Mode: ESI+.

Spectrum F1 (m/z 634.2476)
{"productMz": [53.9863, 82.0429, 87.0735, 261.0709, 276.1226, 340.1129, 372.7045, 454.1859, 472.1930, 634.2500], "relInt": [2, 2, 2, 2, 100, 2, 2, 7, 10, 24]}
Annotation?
Ion formula probably C31H40NO13+. A better scan would help confirm this. Confidence 0.71. Eluted at 119 s.
Peaks: 276.1226 C15H18NO4+ | 454.1859 C25H28NO7+ | 472.1930 C22H32O11+• | 634.2500 C31H40NO13+ precursor

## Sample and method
Source: Celtis occidentalis
MS platform: Orbitrap Fusion
Sample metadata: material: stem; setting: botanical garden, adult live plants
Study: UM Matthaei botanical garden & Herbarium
Tags: Plant peptides
